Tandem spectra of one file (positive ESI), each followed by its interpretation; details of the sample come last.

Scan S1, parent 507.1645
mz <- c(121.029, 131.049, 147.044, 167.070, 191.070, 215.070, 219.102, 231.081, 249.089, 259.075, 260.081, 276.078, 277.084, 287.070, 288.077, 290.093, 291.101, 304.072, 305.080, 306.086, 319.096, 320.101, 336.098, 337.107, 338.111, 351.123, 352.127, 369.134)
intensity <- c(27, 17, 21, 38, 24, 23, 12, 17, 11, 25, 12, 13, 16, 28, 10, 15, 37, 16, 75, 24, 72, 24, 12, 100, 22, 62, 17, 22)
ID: C28H27O9+; most likely C28H26O9 as [M+H]+. No structure assigned. Estimated probability 0.87. tR 4.3 min.
Structure candidates for C28H26O9 [M+H]+, most likely first: COc1cc(C2Oc3c(OC)cc(C=CC=O)cc3C2COC(=O)c2ccc(O)cc2)cc(OC)c1O (in silico) 0.21 | none of these 0.79
Annotated peaks: 121.029 C7H5O2+ | 131.049 C9H7O+ | 147.044 C9H7O2+ | 167.070 C9H11O3+ | 191.070 C11H11O3+ | 215.070 C13H11O3+ | 219.102 C13H15O3+ | 231.081 C17H11O+ | 259.075 C18H11O2+ | 276.078 C18H12O3+• | 277.084 C18H13O3+ | 287.070 C19H11O3+ | 288.077 C19H12O3+• | 290.093 C19H14O3+• | 291.101 C19H15O3+ | 304.072 C19H12O4+• | 305.080 C19H13O4+ | 319.096 C20H15O4+ | 336.098 C20H16O5+• | 337.107 C20H17O5+ | 351.123 C21H19O5+ | 369.134 C21H21O6+

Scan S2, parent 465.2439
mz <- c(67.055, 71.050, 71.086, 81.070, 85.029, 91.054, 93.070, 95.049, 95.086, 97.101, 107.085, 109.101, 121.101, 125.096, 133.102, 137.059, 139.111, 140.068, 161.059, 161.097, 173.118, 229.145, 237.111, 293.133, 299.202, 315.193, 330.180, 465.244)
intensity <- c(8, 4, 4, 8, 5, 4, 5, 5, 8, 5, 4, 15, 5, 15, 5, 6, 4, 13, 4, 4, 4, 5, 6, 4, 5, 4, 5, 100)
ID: Low-mass fragments fit 133.102 C10H13+, 121.101 C9H13+, 109.101 C8H13+, 107.085 C8H11+, 97.101 C7H13+, 95.086 C7H11+, 93.070 C7H9+, 91.054 C7H7+, 85.029 C4H5O2+, 81.070 C6H9+, 71.086 C5H11+, 71.050 C4H7O+, 67.055 C5H7+. tR 4.3 min.

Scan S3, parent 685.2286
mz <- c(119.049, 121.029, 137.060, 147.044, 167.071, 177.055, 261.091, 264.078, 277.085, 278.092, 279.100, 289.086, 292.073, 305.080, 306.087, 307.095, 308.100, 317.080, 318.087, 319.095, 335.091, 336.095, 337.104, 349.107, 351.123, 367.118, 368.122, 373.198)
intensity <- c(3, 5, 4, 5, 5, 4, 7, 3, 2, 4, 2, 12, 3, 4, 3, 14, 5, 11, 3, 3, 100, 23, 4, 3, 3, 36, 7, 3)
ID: Ranked ion formulas (unconfirmed): C26H41N2O19+ (score 0.10, explains 100%). tR 4.3 min.

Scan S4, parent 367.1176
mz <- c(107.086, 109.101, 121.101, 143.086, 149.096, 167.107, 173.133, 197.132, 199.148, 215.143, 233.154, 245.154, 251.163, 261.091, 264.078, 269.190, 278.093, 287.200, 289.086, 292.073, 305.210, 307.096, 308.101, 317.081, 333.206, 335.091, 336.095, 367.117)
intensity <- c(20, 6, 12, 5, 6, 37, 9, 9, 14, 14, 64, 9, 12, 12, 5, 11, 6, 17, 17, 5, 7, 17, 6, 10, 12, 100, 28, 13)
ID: C21H19O6+; most likely C21H18O6 as [M+H]+. No structure assigned. tR 4.3 min.

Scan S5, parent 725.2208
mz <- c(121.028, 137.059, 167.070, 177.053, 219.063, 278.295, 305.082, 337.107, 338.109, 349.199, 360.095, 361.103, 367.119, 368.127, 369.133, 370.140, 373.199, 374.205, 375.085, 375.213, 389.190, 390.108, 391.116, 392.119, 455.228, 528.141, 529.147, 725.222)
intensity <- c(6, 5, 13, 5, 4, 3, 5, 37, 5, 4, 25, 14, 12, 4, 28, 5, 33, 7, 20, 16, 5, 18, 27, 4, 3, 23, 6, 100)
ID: Ranked ion formulas (unconfirmed): C40H37O13+ (score 0.34, explains 95%). tR 4.3 min.

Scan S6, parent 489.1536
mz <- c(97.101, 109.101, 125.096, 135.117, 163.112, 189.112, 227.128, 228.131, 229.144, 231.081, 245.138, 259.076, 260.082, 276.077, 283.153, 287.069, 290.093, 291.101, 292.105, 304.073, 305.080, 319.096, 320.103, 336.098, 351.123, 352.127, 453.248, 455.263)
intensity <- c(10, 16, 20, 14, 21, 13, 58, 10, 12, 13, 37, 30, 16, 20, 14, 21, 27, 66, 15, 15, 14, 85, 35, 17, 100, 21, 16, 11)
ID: C28H25O8+; most likely C28H24O8 as [M+H]+. No structure assigned. Estimated probability 0.78. tR 4.3 min.
Annotated peaks: 97.101 C7H13+ | 109.101 C8H13+ | 125.096 C8H13O+ | 135.117 C10H15+ | 163.112 C11H15O+ | 231.081 C17H11O+ | 259.076 C18H11O2+ | 260.082 C18H12O2+• | 276.077 C18H12O3+• | 287.069 C19H11O3+ | 290.093 C19H14O3+• | 291.101 C19H15O3+ | 304.073 C19H12O4+• | 305.080 C19H13O4+ | 319.096 C20H15O4+ | 320.103 C20H16O4+• | 336.098 C20H16O5+• | 351.123 C21H19O5+

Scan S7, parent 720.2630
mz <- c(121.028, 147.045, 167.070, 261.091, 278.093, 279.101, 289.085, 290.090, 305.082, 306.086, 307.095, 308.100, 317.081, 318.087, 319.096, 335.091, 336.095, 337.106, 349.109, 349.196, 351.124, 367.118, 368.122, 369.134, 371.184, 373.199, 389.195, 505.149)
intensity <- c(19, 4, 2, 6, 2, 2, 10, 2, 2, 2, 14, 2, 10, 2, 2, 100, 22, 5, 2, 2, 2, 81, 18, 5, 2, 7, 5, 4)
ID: Ranked ion formulas (unconfirmed): C38H42NO13+ (score 0.17, explains 98%). tR 4.3 min.

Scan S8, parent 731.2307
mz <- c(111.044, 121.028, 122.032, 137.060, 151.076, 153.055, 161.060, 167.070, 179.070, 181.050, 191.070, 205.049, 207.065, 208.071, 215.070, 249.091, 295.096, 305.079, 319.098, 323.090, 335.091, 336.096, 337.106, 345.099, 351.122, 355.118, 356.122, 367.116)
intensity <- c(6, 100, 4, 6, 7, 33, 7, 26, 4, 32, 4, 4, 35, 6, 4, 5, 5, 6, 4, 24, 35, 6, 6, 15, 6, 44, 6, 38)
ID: Low-mass fragments fit 111.044 C6H7O2+. Ranked ion formulas (unconfirmed): C39H39O14+ (score 0.18, explains 94%). tR 4.3 min.

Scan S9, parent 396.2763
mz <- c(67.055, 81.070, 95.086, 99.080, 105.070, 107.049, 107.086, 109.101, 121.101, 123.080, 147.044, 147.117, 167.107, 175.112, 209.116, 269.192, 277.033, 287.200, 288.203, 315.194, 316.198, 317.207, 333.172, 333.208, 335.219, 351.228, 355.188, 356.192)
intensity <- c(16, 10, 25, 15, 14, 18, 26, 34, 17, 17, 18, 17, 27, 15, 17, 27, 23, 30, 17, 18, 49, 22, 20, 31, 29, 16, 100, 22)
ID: Low-mass fragments fit 147.117 C11H15+, 121.101 C9H13+, 109.101 C8H13+, 107.086 C8H11+, 105.070 C8H9+, 95.086 C7H11+, 81.070 C6H9+, 67.055 C5H7+. tR 4.3 min.

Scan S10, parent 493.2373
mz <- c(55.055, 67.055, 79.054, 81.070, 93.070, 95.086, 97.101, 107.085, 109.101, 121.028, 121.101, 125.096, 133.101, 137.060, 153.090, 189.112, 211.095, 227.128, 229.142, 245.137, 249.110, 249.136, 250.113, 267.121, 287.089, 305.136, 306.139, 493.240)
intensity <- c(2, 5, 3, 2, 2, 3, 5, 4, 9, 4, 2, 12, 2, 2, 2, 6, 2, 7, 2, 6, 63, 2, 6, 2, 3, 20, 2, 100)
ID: C24H38NaO9+; most likely C24H38O9 as [M+Na]+. No structure assigned. Estimated probability 0.82. tR 4.3 min.
Annotated peaks: 67.055 C5H7+ | 79.054 C6H7+ | 95.086 C7H11+ | 97.101 C7H13+ | 107.085 C8H11+ | 109.101 C8H13+ | 121.028 C7H5O2+ | 125.096 C8H13O+ | 189.112 C9H17O4+ | 227.128 C12H19O4+ | 249.110 C12H18NaO4+ | 287.089 C14H16NaO5+ | 305.136 C15H22NaO5+ | 493.240 C24H38NaO9+ precursor

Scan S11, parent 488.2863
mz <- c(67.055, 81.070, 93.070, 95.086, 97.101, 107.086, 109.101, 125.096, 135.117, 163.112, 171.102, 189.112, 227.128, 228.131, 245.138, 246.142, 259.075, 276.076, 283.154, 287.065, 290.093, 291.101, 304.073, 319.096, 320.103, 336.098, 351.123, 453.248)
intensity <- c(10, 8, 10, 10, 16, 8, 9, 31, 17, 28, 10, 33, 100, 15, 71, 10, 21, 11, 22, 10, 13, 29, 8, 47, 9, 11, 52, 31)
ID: C24H42NO9+; most likely C24H38O9 as [M+NH4]+. No structure assigned. Another ion of the same compound would help confirm this. Estimated probability 0.76. tR 4.3 min.
Annotated peaks: 67.055 C5H7+ | 81.070 C6H9+ | 93.070 C7H9+ | 95.086 C7H11+ | 97.101 C7H13+ | 107.086 C8H11+ | 109.101 C8H13+ | 125.096 C8H13O+ | 135.117 C10H15+ | 163.112 C11H15O+ | 171.102 C9H15O3+ | 189.112 C9H17O4+ | 227.128 C12H19O4+ | 245.138 C12H21O5+ | 259.075 C18H11O2+ | 283.154 C15H23O5+ | 287.065 C11H13NO8+• | 453.248 C24H37O8+ (loss of H2O + NH3)

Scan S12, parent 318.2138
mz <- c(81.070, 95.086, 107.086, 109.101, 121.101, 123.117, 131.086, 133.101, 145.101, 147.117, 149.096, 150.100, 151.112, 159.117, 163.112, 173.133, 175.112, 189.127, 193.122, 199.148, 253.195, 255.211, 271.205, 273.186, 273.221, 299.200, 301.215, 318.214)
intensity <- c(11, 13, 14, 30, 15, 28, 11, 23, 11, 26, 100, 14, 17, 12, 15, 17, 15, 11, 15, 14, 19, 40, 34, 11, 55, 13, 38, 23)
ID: Low-mass fragments fit 163.112 C11H15O+, 147.117 C11H15+, 133.101 C10H13+, 123.117 C9H15+, 121.101 C9H13+, 109.101 C8H13+, 107.086 C8H11+, 95.086 C7H11+, 81.070 C6H9+. tR 4.4 min.

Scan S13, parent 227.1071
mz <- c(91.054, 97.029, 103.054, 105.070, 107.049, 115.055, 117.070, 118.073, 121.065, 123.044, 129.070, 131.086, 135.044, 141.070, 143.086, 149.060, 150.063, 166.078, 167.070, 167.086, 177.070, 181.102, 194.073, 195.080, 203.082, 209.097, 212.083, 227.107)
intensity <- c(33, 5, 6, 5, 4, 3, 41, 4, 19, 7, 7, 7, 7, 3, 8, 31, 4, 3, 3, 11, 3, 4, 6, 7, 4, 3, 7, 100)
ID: Tentatively Pinosylvin methyl ether, COc1cc(O)cc(C=Cc2ccccc2)c1 (C15H14O2, [M+H]+). Estimated probability 0.65. tR 4.4 min.
Structure candidates for C15H14O2 [M+H]+, most likely first: Pinosylvin methyl ether, COc1cc(O)cc(C=Cc2ccccc2)c1 0.65 | C=C1C(OC)=CC(=O)C1C=Cc1ccccc1 0.04 | 5-methoxy-2-[(E)-2-phenylethenyl]phenol, COc1ccc(C=Cc2ccccc2)c(O)c1 0.03 | none of these 0.28
Annotated peaks: 91.054 C7H7+ | 97.029 C5H5O2+ | 103.054 C8H7+ | 105.070 C8H9+ | 107.049 C7H7O+ | 115.055 C9H7+ | 117.070 C9H9+ | 121.065 C8H9O+ | 123.044 C7H7O2+ | 129.070 C10H9+ (loss of C5H6O2) | 131.086 C10H11+ (loss of C5H4O2) | 135.044 C8H7O2+ (loss of C7H8) | 141.070 C11H9+ (loss of C4H6O2) | 143.086 C11H11+ (loss of C4H4O2) | 149.060 C9H9O2+ (loss of C6H6) | 167.086 C13H11+ (loss of C2H4O2) | 177.070 C14H9+ (loss of CH6O2) | 181.102 C14H13+ (loss of CH2O2) | 194.073 C14H10O+• | 195.080 C14H11O+ (loss of CH4O) | 209.097 C15H13O+ (loss of H2O) | 212.083 C14H12O2+• | 227.107 C15H15O2+ precursor

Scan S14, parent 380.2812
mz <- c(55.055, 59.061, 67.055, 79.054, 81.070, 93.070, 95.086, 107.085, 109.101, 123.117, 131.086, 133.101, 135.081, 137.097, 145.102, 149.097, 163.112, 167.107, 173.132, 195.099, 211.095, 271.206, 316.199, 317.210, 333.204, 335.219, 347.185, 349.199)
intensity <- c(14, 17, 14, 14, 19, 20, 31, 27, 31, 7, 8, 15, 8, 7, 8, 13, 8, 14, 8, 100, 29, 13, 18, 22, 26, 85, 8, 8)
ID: Low-mass fragments fit 173.132 C13H17+, 163.112 C11H15O+, 149.097 C10H13O+, 145.102 C11H13+, 137.097 C9H13O+, 133.101 C10H13+, 131.086 C10H11+, 123.117 C9H15+, 109.101 C8H13+, 107.085 C8H11+, 95.086 C7H11+, 93.070 C7H9+, 81.070 C6H9+, 79.054 C6H7+, 67.055 C5H7+, 59.061 C2H7N2+, 55.055 C4H7+. tR 4.5 min.

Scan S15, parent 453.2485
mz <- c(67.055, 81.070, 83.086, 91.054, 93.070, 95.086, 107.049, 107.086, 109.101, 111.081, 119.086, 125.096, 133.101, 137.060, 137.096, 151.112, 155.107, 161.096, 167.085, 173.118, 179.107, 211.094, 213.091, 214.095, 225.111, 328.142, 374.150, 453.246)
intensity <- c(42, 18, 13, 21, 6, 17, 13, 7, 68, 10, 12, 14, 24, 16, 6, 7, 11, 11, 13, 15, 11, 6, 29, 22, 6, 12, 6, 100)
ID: Ranked ion formulas (unconfirmed): C24H37O8+ (score 0.68, explains 90%); C25H33N4O4+ (score 0.14, explains 100%). If C24H37O8+: fragment formulas: 225.111 C12H17O4+, 213.091 C14H13O2+, 179.107 C11H15O2+, 173.118 C9H17O3+, 167.085 C13H11+, 161.096 C11H13O+, 155.107 C9H15O2+, 151.112 C10H15O+, 137.096 C9H13O+, 137.060 C8H9O2+, 133.101 C10H13+, 125.096 C8H13O+, 119.086 C9H11+, 111.081 C7H11O+, 109.101 C8H13+, 107.086 C8H11+, 107.049 C7H7O+, 95.086 C7H11+, 93.070 C7H9+, 91.054 C7H7+, 83.086 C6H11+, 81.070 C6H9+, 67.055 C5H7+. tR 4.5 min.

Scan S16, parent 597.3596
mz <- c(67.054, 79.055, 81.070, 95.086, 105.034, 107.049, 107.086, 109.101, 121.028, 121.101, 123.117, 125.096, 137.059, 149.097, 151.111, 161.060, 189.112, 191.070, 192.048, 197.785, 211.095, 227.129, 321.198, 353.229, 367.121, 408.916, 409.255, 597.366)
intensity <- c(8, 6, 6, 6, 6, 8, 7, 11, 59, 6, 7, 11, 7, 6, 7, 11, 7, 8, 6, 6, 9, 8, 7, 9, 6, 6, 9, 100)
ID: Low-mass fragments fit 149.097 C10H13O+, 123.117 C9H15+, 121.101 C9H13+, 109.101 C8H13+, 107.086 C8H11+, 107.049 C7H7O+, 95.086 C7H11+, 81.070 C6H9+, 79.055 C6H7+, 67.054 C5H7+. tR 4.5 min.

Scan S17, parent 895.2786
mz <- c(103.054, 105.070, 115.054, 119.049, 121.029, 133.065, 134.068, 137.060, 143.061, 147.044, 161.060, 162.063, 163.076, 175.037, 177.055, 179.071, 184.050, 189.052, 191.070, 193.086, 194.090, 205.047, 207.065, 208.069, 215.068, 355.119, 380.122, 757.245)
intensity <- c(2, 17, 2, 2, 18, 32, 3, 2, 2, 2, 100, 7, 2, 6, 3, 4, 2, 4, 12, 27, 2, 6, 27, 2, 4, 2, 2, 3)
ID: C46H48NaO17+; most likely C46H48O17 as [M+Na]+. No structure assigned. Estimated probability 0.86. tR 4.5 min.
Annotated peaks: 105.070 C8H9+ | 121.029 C7H5O2+ | 133.065 C9H9O+ | 161.060 C10H9O2+ | 175.037 C8H8NaO3+ | 191.070 C11H11O3+ | 193.086 C11H13O3+ | 205.047 C9H10NaO4+ | 207.065 C11H11O4+ | 215.068 C11H12NaO3+

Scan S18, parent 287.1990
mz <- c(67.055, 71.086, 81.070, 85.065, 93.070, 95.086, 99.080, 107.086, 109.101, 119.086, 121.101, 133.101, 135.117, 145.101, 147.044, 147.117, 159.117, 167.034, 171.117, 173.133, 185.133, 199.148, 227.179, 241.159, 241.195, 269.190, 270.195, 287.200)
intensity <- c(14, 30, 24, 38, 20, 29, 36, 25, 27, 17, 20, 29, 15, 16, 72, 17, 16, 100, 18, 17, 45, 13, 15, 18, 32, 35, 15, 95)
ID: Precursor loses H2O to 269.190, CH2O2 to 241.195, C2H6O to 241.159, C2H4O2 to 227.179. Low-mass fragments fit 173.133 C13H17+, 171.117 C13H15+, 159.117 C12H15+, 147.117 C11H15+, 145.101 C11H13+, 135.117 C10H15+, 133.101 C10H13+, 121.101 C9H13+, 119.086 C9H11+, 109.101 C8H13+, 107.086 C8H11+, 95.086 C7H11+, 93.070 C7H9+, 85.065 C5H9O+, 81.070 C6H9+, 71.086 C5H11+, 67.055 C5H7+. tR 4.5 min.

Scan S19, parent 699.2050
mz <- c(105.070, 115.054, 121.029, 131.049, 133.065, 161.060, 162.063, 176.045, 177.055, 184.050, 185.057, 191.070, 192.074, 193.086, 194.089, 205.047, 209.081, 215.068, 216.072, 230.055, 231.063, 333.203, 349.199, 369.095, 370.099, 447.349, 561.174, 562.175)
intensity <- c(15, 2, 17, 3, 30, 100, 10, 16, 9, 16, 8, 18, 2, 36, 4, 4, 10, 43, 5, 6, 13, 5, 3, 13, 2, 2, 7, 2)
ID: [M+Na]+ of C36H36O13; a weak lead is COc1cc(C(O)C(COC(=O)c2ccc(O)cc2)Oc2c(OC)cc(C=CCOC(=O)c3ccc(O)cc3)cc2OC)cc(OC)c1O or something close to it. Class: Furanoid lignans. Estimated probability 0.51. tR 4.5 min.
Structure candidates for C36H36O13 [M+Na]+, most likely first: COc1cc(C(O)C(COC(=O)c2ccc(O)cc2)Oc2c(OC)cc(C=CCOC(=O)c3ccc(O)cc3)cc2OC)cc(OC)c1O 0.25 | Quiquelignan f, COc1ccc(C(O)C(COC(=O)c2ccc(O)cc2)Oc2c(OC)cc(C=CCOC(=O)c3ccc(O)cc3)cc2OC)c(OC)c1O 0.10 | none of these 0.65
Annotated peaks: 105.070 C8H9+ | 121.029 C7H5O2+ | 133.065 C9H9O+ | 161.060 C10H9O2+ | 176.045 C8H9NaO3+• | 177.055 C10H9O3+ | 184.050 C10H9NaO2+• | 185.057 C10H10NaO2+ | 191.070 C11H11O3+ | 193.086 C11H13O3+ | 205.047 C9H10NaO4+ | 209.081 C11H13O4+ | 215.068 C11H12NaO3+ | 231.063 C11H12NaO4+

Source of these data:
Acquired on: Q Exactive
Material: bedding
Run type: medium control
Project: ONR RatStudy
